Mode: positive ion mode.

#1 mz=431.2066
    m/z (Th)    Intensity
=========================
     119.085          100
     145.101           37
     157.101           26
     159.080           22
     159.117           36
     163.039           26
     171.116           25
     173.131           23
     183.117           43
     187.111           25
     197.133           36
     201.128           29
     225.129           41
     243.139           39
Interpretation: Best ion formula, uncertain: C24H31O7+. (p = 0.79). RT = 4.3 min.
Annotated peaks: 119.085 C9H11+; 145.101 C11H13+; 157.101 C12H13+; 159.080 C11H11O+; 159.117 C12H15+; 163.039 C9H7O3+; 171.116 C13H15+; 173.131 C13H17+; 183.117 C14H15+; 187.111 C13H15O+; 197.133 C15H17+; 201.128 C14H17O+; 243.139 C16H19O2+

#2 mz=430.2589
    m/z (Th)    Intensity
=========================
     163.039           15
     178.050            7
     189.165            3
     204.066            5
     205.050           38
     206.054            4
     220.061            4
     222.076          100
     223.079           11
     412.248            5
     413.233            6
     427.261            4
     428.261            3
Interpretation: Likely Stachybotramide, CC1CCC2C(C)(C)C(O)CCC2(C)C12Cc1c(O)cc3c(c1O2)CN(CCO)C3=O or a close isomer (C25H35NO5, [M+H]+). (p = 0.77). RT = 4.0 min.
Annotated peaks: 163.039 C9H7O3+; 178.050 C9H8NO3+; 204.066 C11H10NO3+; 205.050 C11H9O4+; 220.061 C11H10NO4+; 222.076 C11H12NO4+; 412.248 C25H34NO4+ (loss of H2O); 413.233 C25H33O5+ (loss of NH3)

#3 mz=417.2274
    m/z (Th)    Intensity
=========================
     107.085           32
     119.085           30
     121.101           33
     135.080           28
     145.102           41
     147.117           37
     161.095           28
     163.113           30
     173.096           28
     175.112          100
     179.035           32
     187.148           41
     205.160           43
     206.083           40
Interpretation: C24H33O6+; most likely C24H32O6 as [M+H]+. No structure assigned. (p = 0.82). RT = 4.4 min.
Annotated peaks: 107.085 C8H11+; 119.085 C9H11+; 121.101 C9H13+; 135.080 C9H11O+; 145.102 C11H13+; 147.117 C11H15+; 161.095 C11H13O+; 163.113 C11H15O+; 173.096 C12H13O+; 175.112 C12H15O+; 179.035 C9H7O4+; 187.148 C14H19+; 205.160 C14H21O+

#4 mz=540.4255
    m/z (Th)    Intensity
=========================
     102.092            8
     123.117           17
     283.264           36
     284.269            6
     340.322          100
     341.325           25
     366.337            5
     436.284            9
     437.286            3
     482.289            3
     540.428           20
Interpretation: C31H58NO6+; most likely C31H57NO6 as [M+H]+. No structure assigned. Likely class: Fatty Acyls. (p = 0.80). RT = 5.3 min.
Annotated peaks: 102.092 C5H12NO+; 123.117 C9H15+; 283.264 C18H35O2+; 340.322 C21H42NO2+; 366.337 C23H44NO2+; 540.428 C31H58NO6+ precursor
Candidates for C31H57NO6 [M+H]+, with the chance of each: 23% CCCCCCCCCCCCCCCC(=O)OCCN1C(C)(C)CC(OC(=O)CCC(=O)O)CC1(C)C (in silico); 77% not listed

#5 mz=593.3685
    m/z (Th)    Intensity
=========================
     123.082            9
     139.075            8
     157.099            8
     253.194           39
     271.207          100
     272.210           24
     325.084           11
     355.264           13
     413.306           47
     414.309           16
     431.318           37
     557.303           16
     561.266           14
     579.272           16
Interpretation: C33H53O9+; most likely C33H52O9 as [M+H]+. No structure assigned. (p = 0.89). RT = 4.2 min.
Annotated peaks: 139.075 C8H11O2+; 253.194 C19H25+; 271.207 C19H27O+; 355.264 C24H35O2+; 413.306 C27H41O3+

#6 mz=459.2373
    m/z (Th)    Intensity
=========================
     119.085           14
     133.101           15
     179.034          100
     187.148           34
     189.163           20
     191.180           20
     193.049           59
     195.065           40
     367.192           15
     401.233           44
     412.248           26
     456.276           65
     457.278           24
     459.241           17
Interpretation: C26H35O7+; most likely C26H34O7 as [M+H]+. No structure assigned. (p = 0.79). RT = 4.1 min.
Annotated peaks: 119.085 C9H11+; 133.101 C10H13+; 179.034 C9H7O4+; 187.148 C14H19+; 189.163 C14H21+; 191.180 C14H23+; 193.049 C10H9O4+; 195.065 C10H11O4+; 367.192 C23H27O4+ (loss of C3H8O3); 401.233 C24H33O5+ (loss of C2H2O2); 459.241 C26H35O7+ precursor

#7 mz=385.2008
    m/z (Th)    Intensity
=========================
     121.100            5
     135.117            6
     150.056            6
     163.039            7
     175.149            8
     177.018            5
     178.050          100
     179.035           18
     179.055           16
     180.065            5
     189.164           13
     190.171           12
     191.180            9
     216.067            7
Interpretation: C23H29O5+; most likely C23H28O5 as [M+H]+. No structure assigned. Some main peaks are unassigned, so the spectrum may be mixed. RT = 4.2 min

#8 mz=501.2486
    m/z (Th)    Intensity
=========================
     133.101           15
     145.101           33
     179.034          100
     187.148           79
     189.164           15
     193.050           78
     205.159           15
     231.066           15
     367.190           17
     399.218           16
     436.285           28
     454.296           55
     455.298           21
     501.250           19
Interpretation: C28H37O8+; most likely C28H36O8 as [M+H]+. No structure assigned. (p = 0.76). RT = 4.9 min.
Annotated peaks: 133.101 C10H13+; 145.101 C11H13+; 179.034 C9H7O4+; 187.148 C14H19+; 189.164 C14H21+; 193.050 C10H9O4+; 205.159 C14H21O+; 231.066 C13H11O4+; 367.190 C23H27O4+; 399.218 C24H31O5+; 501.250 C28H37O8+ precursor

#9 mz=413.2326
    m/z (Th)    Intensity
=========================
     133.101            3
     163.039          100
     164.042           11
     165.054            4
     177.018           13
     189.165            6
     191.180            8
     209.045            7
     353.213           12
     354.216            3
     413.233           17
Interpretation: Tentatively Stachybotrysin B, CC(=O)OC1CCC2(C)C(CCC(C)C23Cc2c(O)cc(CO)c(C=O)c2O3)C1(C)C or a related isomer (C25H34O6, [M+H-H2O]+). (p = 0.60). RT = 4.8 min.
Annotated peaks: 163.039 C9H7O3+; 165.054 C9H9O3+; 177.018 C9H5O4+; 189.165 C14H21+; 191.180 C14H23+; 209.045 C10H9O5+; 353.213 C23H29O3+ (loss of C2H4O2); 413.233 C25H33O5+ precursor
Candidates for C25H34O6 [M+H-H2O]+, with the chance of each: 6% Stachybotrysin B, CC(=O)OC1CCC2(C)C(CCC(C)C23Cc2c(O)cc(CO)c(C=O)c2O3)C1(C)C; 5% Myrothecisin C, CC(=O)OC1CC=C2C(CCC(C)C2(C)Cc2c(O)cc(CO)c(C=O)c2O)C1(C)C; 89% not listed

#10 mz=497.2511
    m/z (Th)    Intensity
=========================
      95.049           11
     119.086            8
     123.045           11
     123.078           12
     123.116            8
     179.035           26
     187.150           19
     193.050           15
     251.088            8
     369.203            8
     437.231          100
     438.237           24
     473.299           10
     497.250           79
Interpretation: Best ion formula, uncertain: C27H38NaO7+. (p = 0.63). RT = 5.1 min.
Annotated peaks: 95.049 C6H7O+; 119.086 C9H11+; 123.078 C6H12NaO+; 123.116 C9H15+; 193.050 C10H9O4+; 251.088 C11H16NaO5+; 497.250 C27H38NaO7+ precursor

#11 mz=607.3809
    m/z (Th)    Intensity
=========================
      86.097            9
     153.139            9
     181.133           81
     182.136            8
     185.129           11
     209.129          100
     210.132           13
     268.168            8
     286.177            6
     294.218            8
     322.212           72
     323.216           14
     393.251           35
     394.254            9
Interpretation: Best ion formula, uncertain: C30H51N6O7+. (p = 0.68). RT = 3.9 min.
Annotated peaks: 86.097 C5H12N+; 153.139 C9H17N2+; 181.133 C10H17N2O+; 185.129 C9H17N2O2+; 209.129 C11H17N2O2+; 294.218 C16H28N3O2+; 322.212 C17H28N3O3+; 393.251 C20H33N4O4+
Candidates for C30H50N6O7 [M+H]+, with the chance of each: 10% fusahexin, CC(C)CC1NC(=O)C(C)NC(=O)C(CC(C)C)NC(=O)C(CC(C)C)NC(=O)C2CCC3OC(C)C(NC1=O)C(=O)N32; 7% CCC(C)C1NC(=O)C2CC=CN2C(=O)C(C(C)O)NC(=O)C(CC(C)C)NC(=O)C(C)NC(=O)C(CC(C)C)NC1=O (in silico); 83% not listed

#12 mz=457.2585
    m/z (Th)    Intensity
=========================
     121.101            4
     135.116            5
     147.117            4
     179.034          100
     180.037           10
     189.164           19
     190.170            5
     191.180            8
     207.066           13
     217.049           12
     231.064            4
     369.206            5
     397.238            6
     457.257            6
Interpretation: Best ion formula, uncertain: C27H37O6+. (p = 0.78). RT = 5.3 min.
Annotated peaks: 135.116 C10H15+; 179.034 C9H7O4+; 189.164 C14H21+; 191.180 C14H23+; 207.066 C11H11O4+; 217.049 C12H9O4+; 369.206 C23H29O4+ (loss of C4H8O2); 397.238 C25H33O4+ (loss of C2H4O2); 457.257 C27H37O6+ precursor

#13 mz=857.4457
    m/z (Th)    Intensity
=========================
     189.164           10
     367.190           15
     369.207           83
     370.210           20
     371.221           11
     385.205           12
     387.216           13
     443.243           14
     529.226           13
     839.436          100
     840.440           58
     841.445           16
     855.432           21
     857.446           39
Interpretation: Best ion formula, uncertain: C50H65O12+. (p = 0.77). RT = 5.0 min.
Annotated peaks: 189.164 C14H21+; 367.190 C23H27O4+; 369.207 C23H29O4+; 371.221 C23H31O4+; 385.205 C16H33O10+; 387.216 C23H31O5+; 443.243 C26H35O6+; 529.226 C25H37O12+; 839.436 C50H63O11+ (loss of H2O); 857.446 C50H65O12+ precursor

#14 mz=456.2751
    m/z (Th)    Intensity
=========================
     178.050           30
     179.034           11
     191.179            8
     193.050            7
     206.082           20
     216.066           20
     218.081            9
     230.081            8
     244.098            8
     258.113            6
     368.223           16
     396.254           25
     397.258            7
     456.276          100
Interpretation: C27H38NO5+; most likely C27H37NO5 as [M+H]+. No structure assigned. (p = 0.80). RT = 4.1 min.
Annotated peaks: 178.050 C9H8NO3+; 179.034 C9H7O4+; 191.179 C14H23+; 193.050 C10H9O4+; 206.082 C11H12NO3+; 216.066 C12H10NO3+; 218.081 C12H12NO3+; 230.081 C13H12NO3+; 244.098 C14H14NO3+; 258.113 C15H16NO3+; 368.223 C23H30NO3+ (loss of C4H8O2); 396.254 C25H34NO3+ (loss of C2H4O2); 456.276 C27H38NO5+ precursor

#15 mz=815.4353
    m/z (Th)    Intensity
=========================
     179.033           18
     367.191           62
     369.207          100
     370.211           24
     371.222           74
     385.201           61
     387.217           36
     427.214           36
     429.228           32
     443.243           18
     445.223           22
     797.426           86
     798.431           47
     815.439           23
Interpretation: C48H63O11+; most likely C48H62O11 as [M+H]+. No structure assigned. (p = 0.75). RT = 5.1 min.
Annotated peaks: 179.033 C9H7O4+; 367.191 C23H27O4+; 369.207 C23H29O4+; 371.222 C23H31O4+; 385.201 C23H29O5+; 387.217 C23H31O5+; 427.214 C18H35O11+; 429.228 C25H33O6+; 443.243 C26H35O6+; 445.223 C25H33O7+; 797.426 C48H61O10+ (loss of H2O); 815.439 C48H63O11+ precursor

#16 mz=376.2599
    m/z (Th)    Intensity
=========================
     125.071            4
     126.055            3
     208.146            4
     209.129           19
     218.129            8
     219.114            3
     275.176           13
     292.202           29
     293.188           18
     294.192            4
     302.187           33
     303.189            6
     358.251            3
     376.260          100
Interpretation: [M+H]+ of C21H33N3O3, probably CC(C)(C)C(=O)Nc1cc(NC(=O)C(C)(C)C)cc(NC(=O)C(C)(C)C)c1. Likely class: Benzene and substituted derivatives. (p = 0.71). RT = 4.4 min.
Annotated peaks: 125.071 C6H9N2O+; 126.055 C6H8NO2+; 209.129 C11H17N2O2+; 218.129 C12H16N3O+; 275.176 C16H23N2O2+ (piece *c1cc(NC(=O)C(C)(C)C)cc(NC(=O)C(C)(C)C)c1); 292.202 C16H26N3O2+ (piece *Nc1cc(NC(=O)C(C)(C)C)cc(NC(=O)C(C)(C)C)c1); 302.187 C17H24N3O2+ (loss of C4H10O); 376.260 C21H34N3O3+ precursor
Candidates for C21H33N3O3 [M+H]+, with the chance of each: 71% CC(C)(C)C(=O)Nc1cc(NC(=O)C(C)(C)C)cc(NC(=O)C(C)(C)C)c1; 29% not listed

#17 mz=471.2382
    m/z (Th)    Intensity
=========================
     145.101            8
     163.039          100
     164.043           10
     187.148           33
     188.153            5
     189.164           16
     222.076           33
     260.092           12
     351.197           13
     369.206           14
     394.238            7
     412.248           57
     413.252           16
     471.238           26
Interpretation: Best ion formula, uncertain: C27H35O7+. A better scan would help confirm this. (p = 0.90). RT = 4.5 min.
Annotated peaks: 145.101 C11H13+; 163.039 C9H7O3+; 187.148 C14H19+; 189.164 C14H21+; 351.197 C23H27O3+; 369.206 C23H29O4+; 471.238 C27H35O7+ precursor
Candidates, with the chance of each: 7% Stachybonoid D, CC(=O)OC1CC2(C)C(CCC(C)C23Cc2c(O)cc(CO)c(C=O)c2O3)C(C)(C)C1OC(C)=O as [M+H-H2O]+; 5% CC(=O)OC1CC2(C)C(CCC(C)C23Cc2ccc4c(c2O3)COC4=O)C(C)(C)C1OC(C)=O as [M+H]+ (in silico); 88% not listed

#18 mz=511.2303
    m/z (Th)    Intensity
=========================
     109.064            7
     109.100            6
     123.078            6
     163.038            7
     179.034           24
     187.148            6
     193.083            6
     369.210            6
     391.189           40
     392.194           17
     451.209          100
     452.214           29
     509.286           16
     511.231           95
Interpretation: Best ion formula, uncertain: C27H36NaO8+. (p = 0.89). RT = 5.2 min.
Annotated peaks: 109.064 C7H9O+; 109.100 C8H13+; 123.078 C6H12NaO+; 163.038 C9H7O3+; 179.034 C9H7O4+; 187.148 C14H19+; 193.083 C9H14NaO3+; 451.209 C25H32NaO6+ (loss of C2H4O2)

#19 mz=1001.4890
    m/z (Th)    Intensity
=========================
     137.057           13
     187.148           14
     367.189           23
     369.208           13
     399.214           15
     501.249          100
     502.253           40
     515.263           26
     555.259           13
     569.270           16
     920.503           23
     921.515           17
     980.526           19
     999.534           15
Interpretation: Best ion formula, uncertain: C56H73O16+. (p = 0.60). RT = 5.0 min.
Annotated peaks: 187.148 C14H19+; 367.189 C23H27O4+; 369.208 C16H33O9+; 399.214 C24H31O5+; 501.249 C28H37O8+; 515.263 C29H39O8+; 555.259 C31H39O9+

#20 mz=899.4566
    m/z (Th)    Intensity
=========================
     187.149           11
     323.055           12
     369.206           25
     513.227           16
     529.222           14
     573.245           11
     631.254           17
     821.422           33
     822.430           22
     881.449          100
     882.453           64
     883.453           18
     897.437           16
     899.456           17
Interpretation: C52H67O13+; most likely C52H66O13 as [M+H]+. No structure assigned. (p = 0.85). RT = 5.3 min.
Annotated peaks: 187.149 C14H19+; 323.055 C18H11O6+; 369.206 C23H29O4+; 513.227 C32H33O6+; 529.222 C32H33O7+; 573.245 C34H37O8+; 631.254 C36H39O10+; 821.422 C50H61O10+ (loss of C2H6O3); 881.449 C52H65O12+ (loss of H2O); 899.456 C52H67O13+ precursor

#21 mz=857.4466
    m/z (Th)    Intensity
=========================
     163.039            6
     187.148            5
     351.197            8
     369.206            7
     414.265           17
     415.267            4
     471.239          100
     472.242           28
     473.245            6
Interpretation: Best ion formula, uncertain: C50H65O12+. (p = 0.58). RT = 4.6 min.
Annotated peaks: 163.039 C9H7O3+; 187.148 C14H19+; 351.197 C23H27O3+; 369.206 C23H29O4+
Candidates, with the chance of each: 17% Bistachybotrysin Y, CC(=O)OC1C(O)CC2(C)C(CCC(C)C23Cc2c(O)cc4c(c2O3)C2OCc3cc(O)c5c(c3C(O2)C4O)OC2(C5)C(C)CCC3C(C)(C)C(OC(C)=O)C(O)CC32C)C1(C)C as [M+H-H2O]+; 3% CC(=O)OC1C=CC2(C)C(CCC(C)C23Cc2c(O)cc4c(c2O3)C2OC(OC4)c3c(cc(O)c4c3OC3(C4)C(C)CCC4C(C)(C)C(OC(C)=O)C(O)CC43C)C2O)C1(C)C as [M+H]+ (in silico); 80% not listed

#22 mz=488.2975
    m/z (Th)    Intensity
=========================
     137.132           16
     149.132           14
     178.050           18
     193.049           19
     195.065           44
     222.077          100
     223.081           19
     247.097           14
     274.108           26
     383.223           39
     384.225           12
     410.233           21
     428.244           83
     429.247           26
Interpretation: C28H42NO6+; most likely C28H41NO6 as [M+H]+. No structure assigned. (p = 0.76). RT = 4.0 min.
Annotated peaks: 137.132 C10H17+; 149.132 C11H17+; 178.050 C9H8NO3+; 193.049 C10H9O4+; 195.065 C10H11O4+; 222.077 C11H12NO4+; 247.097 C14H15O4+; 274.108 C15H16NO4+; 383.223 C24H31O4+; 410.233 C25H32NO4+ (loss of C3H10O2); 428.244 C25H34NO5+ (loss of C3H8O)

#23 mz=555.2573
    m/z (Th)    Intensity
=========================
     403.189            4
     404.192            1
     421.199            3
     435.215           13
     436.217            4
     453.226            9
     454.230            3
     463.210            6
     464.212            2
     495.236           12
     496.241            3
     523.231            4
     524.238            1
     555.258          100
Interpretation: Best ion formula, uncertain: C29H40NaO9+. (p = 0.58). RT = 5.0 min.
Annotated peaks: 523.231 C28H36NaO8+ (loss of CH4O); 555.258 C29H40NaO9+ precursor

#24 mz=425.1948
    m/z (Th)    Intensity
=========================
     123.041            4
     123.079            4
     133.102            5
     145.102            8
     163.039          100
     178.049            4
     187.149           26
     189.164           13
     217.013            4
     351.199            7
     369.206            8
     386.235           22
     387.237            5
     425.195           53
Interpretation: C23H30NaO6+; most likely C23H30O6 as [M+Na]+. No structure assigned. Another ion of the same compound would help confirm this. (p = 0.89). RT = 4.2 min.
Annotated peaks: 123.079 C8H11O+; 133.102 C10H13+; 145.102 C11H13+; 163.039 C9H7O3+; 187.149 C14H19+; 189.164 C14H21+; 425.195 C23H30NaO6+ precursor

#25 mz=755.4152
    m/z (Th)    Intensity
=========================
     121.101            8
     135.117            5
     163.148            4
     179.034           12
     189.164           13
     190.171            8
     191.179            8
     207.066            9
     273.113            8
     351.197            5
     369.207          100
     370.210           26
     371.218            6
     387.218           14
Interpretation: Candidate ion formulas, none certain: C46H59O9+ (96% of fragment height). Small ions: 135.117 C10H15+, 121.101 C9H13+. RT = 4.6 min

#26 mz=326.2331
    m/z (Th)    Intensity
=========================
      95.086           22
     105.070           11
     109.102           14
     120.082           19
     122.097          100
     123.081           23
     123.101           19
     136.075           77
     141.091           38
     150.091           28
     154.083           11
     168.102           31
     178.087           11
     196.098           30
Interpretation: C18H32NO4+; most likely C18H31NO4 as [M+H]+. No structure assigned. (p = 0.89). RT = 5.3 min.
Annotated peaks: 95.086 C7H11+; 105.070 C8H9+; 122.097 C8H12N+; 123.081 C8H11O+; 136.075 C8H10NO+; 141.091 C8H13O2+; 150.091 C9H12NO+; 168.102 C9H14NO2+; 178.087 C10H12NO2+; 196.098 C10H14NO3+

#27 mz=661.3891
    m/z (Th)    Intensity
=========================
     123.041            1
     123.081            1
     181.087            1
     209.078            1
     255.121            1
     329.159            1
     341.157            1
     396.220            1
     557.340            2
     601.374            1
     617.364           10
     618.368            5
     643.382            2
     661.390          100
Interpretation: Best ion formula, uncertain: C31H54N6NaO8+. RT = 4.1 min

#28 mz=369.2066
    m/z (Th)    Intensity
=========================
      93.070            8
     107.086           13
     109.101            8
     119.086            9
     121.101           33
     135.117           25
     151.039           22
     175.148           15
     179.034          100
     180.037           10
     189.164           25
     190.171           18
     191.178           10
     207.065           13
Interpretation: Likely Stachybotrane A, CC1CCC2C(C)(C)C(O)CCC2(C)C12Cc1c(O)cc3c(c1O2)COC3=O or a close isomer (C23H30O5, [M+H-H2O]+). (p = 0.75). RT = 5.1 min.
Annotated peaks: 93.070 C7H9+; 107.086 C8H11+; 109.101 C8H13+; 119.086 C9H11+; 121.101 C9H13+; 135.117 C10H15+; 151.039 C8H7O3+; 175.148 C13H19+; 179.034 C9H7O4+; 189.164 C14H21+; 191.178 C14H23+; 207.065 C11H11O4+
Candidates for C23H30O5 [M+H-H2O]+, with the chance of each: 37% Stachybotrane A, CC1CCC2C(C)(C)C(O)CCC2(C)C12Cc1c(O)cc3c(c1O2)COC3=O; 7% Stachartin B, CC1CCC2C(C)(C)C(O)CCC2(C)C12Cc1c(O)cc3c(c1O2)C(=O)OC3; 6% Stachybotrydial, CC1CCC2C(C)(C)C(O)CCC2(C)C12Cc1c(O)cc(C=O)c(C=O)c1O2; 50% not listed

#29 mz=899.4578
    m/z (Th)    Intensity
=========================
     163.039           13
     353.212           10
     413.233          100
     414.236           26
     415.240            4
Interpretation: Best ion formula, uncertain: C52H67O13+. Another ion of the same compound would help confirm this. (p = 0.85). RT = 4.8 min.
Annotated peaks: 163.039 C9H7O3+; 353.212 C23H29O3+; 413.233 C25H33O5+

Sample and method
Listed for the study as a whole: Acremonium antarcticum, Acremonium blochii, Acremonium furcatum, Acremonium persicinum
MS platform: impact HD
Preparation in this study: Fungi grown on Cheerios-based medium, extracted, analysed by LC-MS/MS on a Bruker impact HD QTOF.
Method: LC-MS/MS, Bruker impact HD
Medium: Cheerios-based medium
Title: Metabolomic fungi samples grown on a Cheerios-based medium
